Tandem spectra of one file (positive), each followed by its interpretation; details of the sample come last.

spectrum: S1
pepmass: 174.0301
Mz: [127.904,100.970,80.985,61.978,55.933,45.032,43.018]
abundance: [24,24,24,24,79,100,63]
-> Reads as inorganic or metal-containing ion. tR 1451 s. CE 20.

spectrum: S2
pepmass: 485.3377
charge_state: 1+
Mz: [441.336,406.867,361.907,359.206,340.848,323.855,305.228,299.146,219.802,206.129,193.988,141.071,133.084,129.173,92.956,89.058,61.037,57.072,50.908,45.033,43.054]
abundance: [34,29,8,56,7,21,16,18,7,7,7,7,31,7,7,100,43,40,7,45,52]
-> Fragments with one fitting formula: 89.058 C4H9O2+, 45.033 C2H5O+, 43.054 C3H7+. Often a marker: 89.058 (polyethylene glycol unit); isomers are possible. No formula scored well. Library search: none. tR 1453 s. CE 20.

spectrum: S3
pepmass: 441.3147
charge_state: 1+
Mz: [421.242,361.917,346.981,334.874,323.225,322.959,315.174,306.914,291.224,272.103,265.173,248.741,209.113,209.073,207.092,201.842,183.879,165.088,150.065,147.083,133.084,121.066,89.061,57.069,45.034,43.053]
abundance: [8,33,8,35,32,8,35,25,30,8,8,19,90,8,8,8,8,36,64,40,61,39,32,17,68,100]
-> Fragments with one fitting formula: 89.061 C4H9O2+, 57.069 C4H9+, 45.034 C2H5O+, 43.053 C3H7+. Often a marker: 89.061 (polyethylene glycol unit); isomers are possible. No formula scored well. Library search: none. tR 1452 s. CE 20.

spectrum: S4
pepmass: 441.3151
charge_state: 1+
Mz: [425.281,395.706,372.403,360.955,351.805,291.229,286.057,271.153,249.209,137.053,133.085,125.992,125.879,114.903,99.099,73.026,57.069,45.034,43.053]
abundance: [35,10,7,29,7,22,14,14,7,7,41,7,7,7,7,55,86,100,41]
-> Fragments with one fitting formula: 57.069 C4H9+, 45.034 C2H5O+, 43.053 C3H7+. No formula scored well. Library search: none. tR 1453 s. CE 20.

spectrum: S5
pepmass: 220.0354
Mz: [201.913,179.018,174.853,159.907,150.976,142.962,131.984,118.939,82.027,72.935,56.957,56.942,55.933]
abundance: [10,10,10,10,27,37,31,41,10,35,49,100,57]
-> Reads as inorganic or metal-containing ion. tR 1453 s. CE 20.

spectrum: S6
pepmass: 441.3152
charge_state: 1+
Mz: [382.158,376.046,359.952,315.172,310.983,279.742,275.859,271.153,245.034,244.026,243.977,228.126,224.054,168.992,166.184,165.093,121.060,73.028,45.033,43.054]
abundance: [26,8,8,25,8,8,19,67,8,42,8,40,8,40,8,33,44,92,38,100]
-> Fragments with one fitting formula: 73.028 C3H5O2+, 45.033 C2H5O+, 43.054 C3H7+. No formula scored well. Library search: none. tR 1452 s. CE 20.

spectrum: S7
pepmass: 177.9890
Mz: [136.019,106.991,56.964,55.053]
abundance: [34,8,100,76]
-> Reads as inorganic or metal-containing ion. A better scan would help confirm this. tR 1450 s. CE 20.

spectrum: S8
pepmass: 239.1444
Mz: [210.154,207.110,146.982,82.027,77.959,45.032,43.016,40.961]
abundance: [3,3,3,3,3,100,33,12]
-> Likely formula C10H22O6 ([M+H]+, ion C10H23O6+). A better scan would help confirm this. tR 1453 s. CE 20.
Chance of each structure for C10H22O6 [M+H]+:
pentaethylene glycol, OCCOCCOCCOCCOCCO: 42%
something else: 58%
Peak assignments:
43.016 = C2H3O+
45.032 = C2H5O+

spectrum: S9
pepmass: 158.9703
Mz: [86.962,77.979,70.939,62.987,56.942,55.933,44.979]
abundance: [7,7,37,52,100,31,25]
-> Reads as inorganic or metal-containing ion. tR 1452 s. CE 20.

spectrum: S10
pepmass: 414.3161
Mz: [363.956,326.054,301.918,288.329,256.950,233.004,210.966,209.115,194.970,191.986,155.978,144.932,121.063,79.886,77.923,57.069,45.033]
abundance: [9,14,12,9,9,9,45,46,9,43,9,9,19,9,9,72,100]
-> Fragments with one fitting formula: 57.069 C4H9+, 45.033 C2H5O+. Ranked ion formulas (unconfirmed): C23H44NO5+ 0.18. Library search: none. tR 1451 s. CE 20.

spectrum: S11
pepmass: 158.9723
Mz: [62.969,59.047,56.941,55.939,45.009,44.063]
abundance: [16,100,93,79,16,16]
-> Reads as inorganic or metal-containing ion. A better scan would help confirm this. tR 1451 s. CE 20.

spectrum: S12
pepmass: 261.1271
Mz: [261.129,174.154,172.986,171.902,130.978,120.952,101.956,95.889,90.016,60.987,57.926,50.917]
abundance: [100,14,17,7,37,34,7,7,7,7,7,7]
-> Best ion formula, uncertain: C10H22NaO6+. This ion alone may not settle the call. Some main peaks are unassigned, so the spectrum may be mixed. tR 1450 s. CE 20.

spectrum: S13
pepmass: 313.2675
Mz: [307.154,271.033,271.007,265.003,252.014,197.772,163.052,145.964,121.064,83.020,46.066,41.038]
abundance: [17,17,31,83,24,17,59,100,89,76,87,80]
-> Fragments with one fitting formula: 46.066 C2H8N+, 41.038 C3H5+. No formula scored well. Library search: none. tR 1452 s. CE 20.

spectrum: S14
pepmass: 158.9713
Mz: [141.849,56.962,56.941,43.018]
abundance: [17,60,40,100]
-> Reads as inorganic or metal-containing ion. A better scan would help confirm this. tR 1452 s. CE 20.

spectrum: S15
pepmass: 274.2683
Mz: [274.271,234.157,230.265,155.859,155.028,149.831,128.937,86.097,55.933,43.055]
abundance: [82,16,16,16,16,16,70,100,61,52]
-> Fragments with one fitting formula: 43.055 C3H7+. No formula scored well. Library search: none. tR 1450 s. CE 20.

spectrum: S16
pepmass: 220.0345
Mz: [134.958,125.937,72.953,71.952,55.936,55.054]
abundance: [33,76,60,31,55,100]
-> Reads as inorganic or metal-containing ion. tR 1452 s. CE 20.

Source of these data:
Organism or sample type: Homo sapiens
Instrument: Bruker TIMS tof MS
Material: urine
Extract: FASP filtrate
Sample: sample source: Urine; chromatography: Reversed phase; Bruker Intensity Solo 1.8 C18-2 (2.1 × 100 mm 1.8 μm 90 Å); factor: Metabolite peak Area
Data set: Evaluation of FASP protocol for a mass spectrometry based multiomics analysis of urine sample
